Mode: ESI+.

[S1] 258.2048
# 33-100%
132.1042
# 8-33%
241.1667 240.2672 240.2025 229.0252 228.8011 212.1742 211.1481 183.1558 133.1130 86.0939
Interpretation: The ion is C14H28NO3+. This scan alone may not settle the call. Some main peaks are unassigned, so the spectrum may be mixed. RT 5.0 min.

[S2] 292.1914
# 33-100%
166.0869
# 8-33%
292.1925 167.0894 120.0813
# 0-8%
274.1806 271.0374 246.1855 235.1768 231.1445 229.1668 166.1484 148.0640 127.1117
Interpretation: [M+H]+ of C17H25NO3; best candidate, uncertain: Phe-C8:0, CCCCCCCC(=O)NC(Cc1ccccc1)C(=O)O. Class: Carboxylic acids and derivatives. RT 5.1 min.
Annotated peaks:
  120.0813 C8H10N+
  166.0869 C9H12NO2+
  246.1855 C16H24NO+ (CH2O2 lost)
  292.1925 C17H26NO3+ precursor
Candidates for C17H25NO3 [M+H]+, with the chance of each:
  Phe-C8:0, CCCCCCCC(=O)NC(Cc1ccccc1)C(=O)O (54%)
  none of these (46%)

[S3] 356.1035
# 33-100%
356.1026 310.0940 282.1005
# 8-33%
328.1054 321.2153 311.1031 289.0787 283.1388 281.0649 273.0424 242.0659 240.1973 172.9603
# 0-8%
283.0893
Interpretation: Ion C21H14N3O3+, likely [M+H]+ of C21H13N3O3; structure open. This scan alone may not settle the call. RT 5.2 min.
Annotated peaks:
  282.1005 C19H12N3+ (C2H2O3 lost)
  283.0893 C19H11N2O+ (C2H3NO2 lost)
  310.0940 C20H12N3O+ (CH2O2 lost)
  328.1054 C20H14N3O2+ (CO lost)
  356.1026 C21H14N3O3+ precursor
Candidates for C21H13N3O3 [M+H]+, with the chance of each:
  O=C(O)c1cc2c([nH]c3ccccc32)c(=O)c(-c2c[nH]c3ccccc23)n1 (27%)
  Pityriacitrin B, O=C(O)c1cc2c([nH]c3ccccc32)c(C(=O)c2c[nH]c3ccccc23)n1 (3%)
  none of these (70%)

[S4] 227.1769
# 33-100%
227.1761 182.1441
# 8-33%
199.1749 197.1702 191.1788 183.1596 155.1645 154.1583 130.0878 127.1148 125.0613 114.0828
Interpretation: Fragments with one fitting formula: 154.1583 C10H20N+, 130.0878 C6H12NO2+, 125.0613 C7H9O2+. No confident formula. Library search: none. RT 5.2 min.

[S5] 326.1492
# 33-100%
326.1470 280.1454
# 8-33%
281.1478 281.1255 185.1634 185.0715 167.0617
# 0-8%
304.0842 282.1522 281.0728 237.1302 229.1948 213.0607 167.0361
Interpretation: Ion C18H20N3O3+, likely [M+H]+ of C18H19N3O3; structure open. RT 5.3 min.
Annotated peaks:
  167.0617 C11H7N2+
  185.0715 C11H9N2O+
  280.1454 C17H18N3O+ (CH2O2 lost)
  281.1255 C17H17N2O2+ (CH3NO lost)
  326.1470 C18H20N3O3+ precursor

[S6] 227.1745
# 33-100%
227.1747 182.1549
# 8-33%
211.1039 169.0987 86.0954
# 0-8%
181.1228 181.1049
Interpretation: Best ion formula, uncertain: C12H23N2O2+. RT 5.3 min.
Annotated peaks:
  86.0954 C5H12N+
  169.0987 C8H13N2O2+ (C4H10 lost)
  181.1228 C11H17O2+ (CH6N2 lost)
  182.1549 C11H20NO+ (CH3NO lost)
  227.1747 C12H23N2O2+ precursor
Candidates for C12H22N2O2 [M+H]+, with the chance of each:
  Cyclo-(Leu-Ile), CCC(C)C1N=C(O)C(CC(C)C)N=C1O (17%)
  none of these (83%)

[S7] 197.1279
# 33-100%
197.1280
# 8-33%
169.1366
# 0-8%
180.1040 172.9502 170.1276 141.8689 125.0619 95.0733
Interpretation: Best ion formula, uncertain: C10H17N2O2+. RT 5.6 min.

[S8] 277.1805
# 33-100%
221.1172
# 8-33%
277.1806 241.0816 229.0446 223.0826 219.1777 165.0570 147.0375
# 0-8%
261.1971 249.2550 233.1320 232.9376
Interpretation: Best ion formula, uncertain: C17H25O3+. This scan alone may not settle the call. RT 5.6 min.
Annotated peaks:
  221.1172 C13H17O3+ (C4H8 lost)
  277.1806 C17H25O3+ precursor

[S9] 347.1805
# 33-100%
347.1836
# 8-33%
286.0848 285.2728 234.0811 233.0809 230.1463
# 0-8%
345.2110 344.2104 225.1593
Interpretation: Best ion formula, uncertain: C18H28NaO5+. This ion alone may not settle the call. RT 5.6 min.

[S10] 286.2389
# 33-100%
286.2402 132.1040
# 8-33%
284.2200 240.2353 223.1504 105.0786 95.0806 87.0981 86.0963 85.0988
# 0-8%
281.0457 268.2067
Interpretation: Best ion formula, uncertain: C16H32NO3+. Some main peaks are unassigned, so the spectrum may be mixed. RT 5.7 min.

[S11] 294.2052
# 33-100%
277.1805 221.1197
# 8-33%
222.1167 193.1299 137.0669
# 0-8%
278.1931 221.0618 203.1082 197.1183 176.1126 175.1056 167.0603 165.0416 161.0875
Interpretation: The ion is C17H28NO3+. Some main peaks are unassigned, so the spectrum may be mixed. RT 5.7 min.

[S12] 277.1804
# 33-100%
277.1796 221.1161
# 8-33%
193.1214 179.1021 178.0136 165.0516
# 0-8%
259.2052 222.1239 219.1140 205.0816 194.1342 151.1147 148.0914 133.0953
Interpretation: Best ion formula, uncertain: C17H25O3+. This scan alone may not settle the call. RT 5.7 min.

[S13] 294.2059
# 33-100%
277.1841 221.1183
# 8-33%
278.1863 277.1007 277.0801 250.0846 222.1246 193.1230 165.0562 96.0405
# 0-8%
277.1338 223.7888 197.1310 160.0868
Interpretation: Ion C17H28NO3+, likely [M+NH4]+ of C17H24O3; structure open. RT 5.7 min.
Annotated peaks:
  165.0562 C9H9O3+
  193.1230 C12H17O2+
  197.1310 C15H17+ (C2H11NO3 lost)
  221.1183 C13H17O3+ (C4H11N lost)

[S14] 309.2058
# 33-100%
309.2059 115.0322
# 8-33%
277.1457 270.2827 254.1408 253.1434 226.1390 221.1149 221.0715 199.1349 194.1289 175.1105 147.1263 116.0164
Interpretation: Best ion formula, uncertain: C18H29O4+. This scan alone may not settle the call. RT 5.9 min.

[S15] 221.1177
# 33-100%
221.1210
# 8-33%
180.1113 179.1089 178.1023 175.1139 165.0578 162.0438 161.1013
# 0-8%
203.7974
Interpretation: Neutral losses: C2H2O to 179.1089, CH2O2 to 175.1139, C3H9N to 162.0438. No confident formula. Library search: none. RT 6.0 min.

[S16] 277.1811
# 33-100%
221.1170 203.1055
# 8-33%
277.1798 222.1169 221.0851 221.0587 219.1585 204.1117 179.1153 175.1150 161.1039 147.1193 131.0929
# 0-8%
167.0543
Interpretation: The ion is C17H25O3+. This scan alone may not settle the call. RT 6.0 min.

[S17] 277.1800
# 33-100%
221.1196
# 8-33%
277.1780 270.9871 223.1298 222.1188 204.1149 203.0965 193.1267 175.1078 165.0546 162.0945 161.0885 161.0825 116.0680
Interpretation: Best ion formula, uncertain: C17H25O3+. This scan alone may not settle the call. Some main peaks are unassigned, so the spectrum may be mixed. RT 6.0 min.

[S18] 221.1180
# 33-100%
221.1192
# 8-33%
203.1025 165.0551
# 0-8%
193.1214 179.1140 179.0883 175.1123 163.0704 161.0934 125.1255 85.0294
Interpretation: Best ion formula, uncertain: C13H17O3+. Possibly formed in the source. RT 6.0 min.

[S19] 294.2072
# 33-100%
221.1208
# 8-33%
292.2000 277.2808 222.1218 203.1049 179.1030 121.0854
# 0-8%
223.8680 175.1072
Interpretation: The ion is C17H28NO3+. Some main peaks are unassigned, so the spectrum may be mixed. RT 6.0 min.

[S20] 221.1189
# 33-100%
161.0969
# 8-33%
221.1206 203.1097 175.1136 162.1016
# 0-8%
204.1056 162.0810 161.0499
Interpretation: The ion is C13H17O3+. This scan alone may not settle the call. RT 6.1 min.
Annotated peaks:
  161.0969 C11H13O+ (C2H4O2 lost)

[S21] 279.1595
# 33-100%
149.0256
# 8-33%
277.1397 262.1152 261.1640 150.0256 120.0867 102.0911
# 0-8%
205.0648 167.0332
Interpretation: Ion C16H23O4+, likely [M+H]+ of C16H22O4; structure open. Some main peaks are unassigned, so the spectrum may be mixed. RT 6.3 min.

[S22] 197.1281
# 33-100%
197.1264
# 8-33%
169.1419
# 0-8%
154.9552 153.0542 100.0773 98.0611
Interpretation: Best ion formula, uncertain: C10H17N2O2+. This scan alone may not settle the call. RT 6.7 min.

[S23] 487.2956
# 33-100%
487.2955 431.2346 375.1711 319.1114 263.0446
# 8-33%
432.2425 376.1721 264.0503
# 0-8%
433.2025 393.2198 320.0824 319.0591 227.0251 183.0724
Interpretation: [M+H]+ of C29H43O4P; best candidate, uncertain: CC(C)(C)c1cc2c(c(C(C)(C)C)c1)OP(=O)(O)Oc1c(cc(C(C)(C)C)cc1C(C)(C)C)C2. Class: Organic phosphoric acids and derivatives. RT 6.8 min.
Annotated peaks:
  263.0446 C13H12O4P+
  319.1114 C17H20O4P+
  375.1711 C21H28O4P+
  393.2198 C22H34O4P+ (C7H10 lost)
  431.2346 C25H36O4P+ (C4H8 lost)
  487.2955 C29H44O4P+ precursor
Candidates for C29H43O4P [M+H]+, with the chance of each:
  CC(C)(C)c1cc2c(c(C(C)(C)C)c1)OP(=O)(O)Oc1c(cc(C(C)(C)C)cc1C(C)(C)C)C2 (54%)
  COP1(=O)Oc2c(cc(C(C)(C)C)cc2C(C)(C)C)-c2cc(C(C)(C)C)cc(C(C)(C)C)c2O1 (3%)
  CC(C)(C)c1cc(C(C)(C)C)c2cc1Cc1cc(c(C(C)(C)C)cc1C(C)(C)C)OP(=O)(O)O2 (3%)
  none of these (40%)

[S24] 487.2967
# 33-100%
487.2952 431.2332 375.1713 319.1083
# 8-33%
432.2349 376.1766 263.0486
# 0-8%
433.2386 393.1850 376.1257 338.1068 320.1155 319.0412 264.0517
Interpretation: [M+H]+ of C29H43O4P; best candidate, uncertain: CC(C)(C)c1cc2c(c(C(C)(C)C)c1)OP(=O)(O)Oc1c(cc(C(C)(C)C)cc1C(C)(C)C)C2. Class: Organic phosphoric acids and derivatives. RT 6.9 min.
Annotated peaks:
  319.1083 C17H20O4P+
  375.1713 C21H28O4P+
  431.2332 C25H36O4P+ (C4H8 lost)
  487.2952 C29H44O4P+ precursor
Candidates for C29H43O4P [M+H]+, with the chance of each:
  CC(C)(C)c1cc2c(c(C(C)(C)C)c1)OP(=O)(O)Oc1c(cc(C(C)(C)C)cc1C(C)(C)C)C2 (56%)
  COP1(=O)Oc2c(cc(C(C)(C)C)cc2C(C)(C)C)-c2cc(C(C)(C)C)cc(C(C)(C)C)c2O1 (3%)
  CC(C)(C)c1cc(C(C)(C)C)c2cc1Cc1cc(c(C(C)(C)C)cc1C(C)(C)C)OP(=O)(O)O2 (3%)
  none of these (38%)

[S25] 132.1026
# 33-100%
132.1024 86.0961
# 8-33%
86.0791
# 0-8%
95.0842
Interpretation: Ion C6H14NO2+, likely [M+H]+ of C6H13NO2; structure open. Class: Carboxylic acids and derivatives. RT 6.9 min.
Annotated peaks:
  86.0961 C5H12N+ (CH2O2 lost)
  132.1024 C6H14NO2+ precursor
Candidates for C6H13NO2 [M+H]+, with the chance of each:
  Isoleucine, CCC(C)C(N)C(=O)O (30%)
  Leucine, CC(C)CC(N)C(=O)O (4%)
  none of these (66%)

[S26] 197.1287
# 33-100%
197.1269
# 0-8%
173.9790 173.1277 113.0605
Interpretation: Best ion formula, uncertain: C10H17N2O2+. This scan alone may not settle the call. RT 7.0 min.

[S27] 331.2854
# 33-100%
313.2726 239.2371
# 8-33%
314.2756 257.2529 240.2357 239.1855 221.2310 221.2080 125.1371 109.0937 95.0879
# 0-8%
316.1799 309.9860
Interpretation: Ion C19H39O4+, likely [M+H]+ of C19H38O4; structure open. RT 7.1 min.
Annotated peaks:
  239.2371 C16H31O+ (C3H8O3 lost)
  313.2726 C19H37O3+ (H2O lost)

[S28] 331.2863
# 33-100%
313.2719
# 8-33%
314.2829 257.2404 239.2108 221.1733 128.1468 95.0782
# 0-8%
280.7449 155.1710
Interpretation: Best ion formula, uncertain: C19H39O4+. RT 7.3 min.
Annotated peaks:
  221.1733 C11H25O4+
  313.2719 C19H37O3+ (H2O lost)

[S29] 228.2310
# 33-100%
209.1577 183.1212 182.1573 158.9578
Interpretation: Best ion formula, uncertain: C14H30NO+. This scan alone may not settle the call. RT 7.3 min.

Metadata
Sample origin: Staphylococcus epidermidis
MS platform: maXis
Preparation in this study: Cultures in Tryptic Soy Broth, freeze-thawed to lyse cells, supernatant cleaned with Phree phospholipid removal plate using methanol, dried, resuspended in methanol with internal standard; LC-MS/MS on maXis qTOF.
Run details: setting: healthy human skin isolate; medium: Tryptic Soy Broth; material: bacterial culture supernatant extract; extract: methanol
Study: Staphylococcus healthy skin isolates
